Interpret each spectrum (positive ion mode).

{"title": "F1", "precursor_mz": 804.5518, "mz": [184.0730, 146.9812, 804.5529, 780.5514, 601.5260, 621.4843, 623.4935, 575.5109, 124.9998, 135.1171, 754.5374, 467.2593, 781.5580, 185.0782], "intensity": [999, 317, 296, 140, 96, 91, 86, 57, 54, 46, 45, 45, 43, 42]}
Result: Likely the lipid PC 38:7 (C46H78NO8P, [M+H]+). (p = 0.89). RT = 16.8 min.
Peak assignments: m/z 135.1171 C10H15+; m/z 754.5374 C42H77NO8P+; m/z 804.5529 C46H79NO8P+ (precursor)

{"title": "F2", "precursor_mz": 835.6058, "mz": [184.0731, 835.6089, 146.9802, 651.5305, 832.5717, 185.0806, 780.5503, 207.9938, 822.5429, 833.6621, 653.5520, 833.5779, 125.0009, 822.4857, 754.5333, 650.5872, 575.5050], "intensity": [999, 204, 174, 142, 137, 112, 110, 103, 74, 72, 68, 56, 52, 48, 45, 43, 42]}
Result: Tentatively the lipid PC 40:6 (C48H84NO8P, [M+H]+). The selected precursor is its M+1 isotope peak. (p = 0.60). RT = 16.8 min

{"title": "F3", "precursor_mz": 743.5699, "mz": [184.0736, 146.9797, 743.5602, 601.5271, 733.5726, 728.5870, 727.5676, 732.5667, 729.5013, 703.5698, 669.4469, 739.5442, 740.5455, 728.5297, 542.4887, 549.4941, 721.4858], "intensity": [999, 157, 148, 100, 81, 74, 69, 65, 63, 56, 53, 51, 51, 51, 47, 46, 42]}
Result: Likely the lipid SM 36:3;O3 (C41H79N2O7P, [M+H]+). (p = 0.73). RT = 16.8 min

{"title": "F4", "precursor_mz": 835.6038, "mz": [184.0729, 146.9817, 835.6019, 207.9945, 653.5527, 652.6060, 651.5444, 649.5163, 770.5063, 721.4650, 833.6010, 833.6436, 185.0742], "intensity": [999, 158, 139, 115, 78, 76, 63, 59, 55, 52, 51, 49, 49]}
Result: Likely the lipid PC 40:6 (C48H84NO8P, [M+H]+). The selected precursor is its M+1 isotope peak. (p = 0.70). RT = 16.8 min

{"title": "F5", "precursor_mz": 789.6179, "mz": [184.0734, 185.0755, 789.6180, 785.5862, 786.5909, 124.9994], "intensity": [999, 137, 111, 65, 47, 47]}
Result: Likely the lipid PC 36:1 (C44H86NO8P, [M+H]+). The selected precursor is its M+1 isotope peak. (p = 0.78). RT = 16.8 min

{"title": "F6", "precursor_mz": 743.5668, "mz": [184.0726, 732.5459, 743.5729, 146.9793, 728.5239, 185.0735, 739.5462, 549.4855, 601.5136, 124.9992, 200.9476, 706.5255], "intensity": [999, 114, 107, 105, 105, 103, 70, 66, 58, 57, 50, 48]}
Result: Tentatively the lipid SM 36:3;O3 (C41H79N2O7P, [M+H]+). This scan alone may not settle the call. (p = 0.67). RT = 16.9 min

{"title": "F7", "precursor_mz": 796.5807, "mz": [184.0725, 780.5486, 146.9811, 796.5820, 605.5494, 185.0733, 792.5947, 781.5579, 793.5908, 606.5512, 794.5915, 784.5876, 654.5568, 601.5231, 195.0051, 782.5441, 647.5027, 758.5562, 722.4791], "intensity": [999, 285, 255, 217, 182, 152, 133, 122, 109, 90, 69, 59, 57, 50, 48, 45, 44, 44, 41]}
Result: C45H83NO8P+; most likely C45H82NO8P as [M+H]+. No structure assigned. (p = 0.80). RT = 16.9 min.
Peak assignments: m/z 195.0051 C5H8O6P+; m/z 605.5494 C39H73O4+; m/z 654.5568 C39H77NO4P+; m/z 780.5486 C44H79NO8P+; m/z 781.5579 C44H80NO8P+•; m/z 796.5820 C45H83NO8P+ (precursor)

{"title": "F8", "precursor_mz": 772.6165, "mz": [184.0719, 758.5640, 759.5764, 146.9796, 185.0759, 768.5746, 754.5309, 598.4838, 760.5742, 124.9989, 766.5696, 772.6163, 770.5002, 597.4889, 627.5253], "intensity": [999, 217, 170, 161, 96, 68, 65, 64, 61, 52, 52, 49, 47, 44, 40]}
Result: Best ion formula, uncertain: C44H87NO7P+. (p = 0.62). RT = 16.9 min.
Peak assignments: m/z 598.4838 C31H69NO7P+; m/z 772.6163 C44H87NO7P+ (precursor)

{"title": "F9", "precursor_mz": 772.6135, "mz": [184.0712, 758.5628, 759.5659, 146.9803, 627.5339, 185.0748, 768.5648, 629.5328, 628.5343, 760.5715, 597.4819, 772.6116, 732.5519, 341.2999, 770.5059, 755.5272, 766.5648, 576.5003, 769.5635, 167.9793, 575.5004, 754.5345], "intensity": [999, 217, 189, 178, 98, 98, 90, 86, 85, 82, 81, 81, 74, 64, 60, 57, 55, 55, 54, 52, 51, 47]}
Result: Best ion formula, uncertain: C44H87NO7P+. RT = 16.9 min

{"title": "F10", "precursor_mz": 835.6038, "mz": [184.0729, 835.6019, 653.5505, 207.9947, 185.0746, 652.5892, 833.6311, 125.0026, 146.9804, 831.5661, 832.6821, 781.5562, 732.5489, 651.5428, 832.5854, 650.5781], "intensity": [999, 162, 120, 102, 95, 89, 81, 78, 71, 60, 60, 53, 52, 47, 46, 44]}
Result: Likely the lipid PC 40:6 (C48H84NO8P, [M+H]+). The selected precursor is its M+1 isotope peak. (p = 0.81). RT = 16.9 min

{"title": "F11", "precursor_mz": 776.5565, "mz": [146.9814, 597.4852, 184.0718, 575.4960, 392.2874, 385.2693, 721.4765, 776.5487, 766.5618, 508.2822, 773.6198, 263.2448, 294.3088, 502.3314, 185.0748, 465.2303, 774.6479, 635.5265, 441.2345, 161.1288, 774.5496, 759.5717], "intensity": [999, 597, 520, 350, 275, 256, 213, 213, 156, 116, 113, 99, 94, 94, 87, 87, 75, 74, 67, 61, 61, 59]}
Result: Ion formula C45H79NO7P+; adduct and structure open. Likely class: Glycerophospholipids. This scan alone may not settle the call. (p = 0.92). RT = 17.0 min.
Peak assignments: m/z 385.2693 C18H42O6P+; m/z 502.3314 C26H49NO6P+; m/z 508.2822 C27H43NO6P+; m/z 776.5487 C45H79NO7P+ (precursor)

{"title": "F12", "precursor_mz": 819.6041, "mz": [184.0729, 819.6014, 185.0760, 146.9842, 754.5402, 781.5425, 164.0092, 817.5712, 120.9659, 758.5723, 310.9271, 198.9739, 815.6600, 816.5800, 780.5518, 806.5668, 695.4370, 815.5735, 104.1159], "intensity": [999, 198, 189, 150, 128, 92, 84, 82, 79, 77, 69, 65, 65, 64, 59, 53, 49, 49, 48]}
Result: Tentatively the lipid PC O-40:7 (C48H84NO7P, [M+H]+). The selected precursor is its M+1 isotope peak. (p = 0.53). RT = 17.1 min

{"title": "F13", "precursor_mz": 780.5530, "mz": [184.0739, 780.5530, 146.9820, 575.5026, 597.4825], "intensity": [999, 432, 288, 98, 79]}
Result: Best ion formula, uncertain: C42H80NNaO8P+. Likely class: Glycerophospholipids. (p = 0.62). RT = 17.1 min

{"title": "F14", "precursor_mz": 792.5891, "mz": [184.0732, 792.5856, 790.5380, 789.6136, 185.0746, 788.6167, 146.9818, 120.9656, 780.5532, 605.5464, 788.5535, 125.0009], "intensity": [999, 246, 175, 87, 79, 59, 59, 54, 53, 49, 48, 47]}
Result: Likely the lipid PC O-38:6 (C46H82NO7P, [M+H]+). This scan alone may not settle the call. (p = 0.75). RT = 17.1 min.
Peak assignments: m/z 605.5464 C39H73O4+; m/z 792.5856 C46H83NO7P+ (precursor)

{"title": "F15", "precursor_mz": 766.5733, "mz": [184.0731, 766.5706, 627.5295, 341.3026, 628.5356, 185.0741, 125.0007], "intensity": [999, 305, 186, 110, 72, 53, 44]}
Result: Best ion formula, uncertain: C44H81NO7P+. Likely class: Glycerophospholipids. (p = 0.87). RT = 17.2 min.
Peak assignments: m/z 341.3026 C21H41O3+; m/z 766.5706 C44H81NO7P+ (precursor)

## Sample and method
Organism or sample type: Homo sapiens
Instrument: maXis
Clinical group: cystic fibrosis
Material: lung tissue
Extract: ethyl acetate:methanol:water 2:2:1
Dataset: Cystic Fibrosis Human lung tissue
Accession: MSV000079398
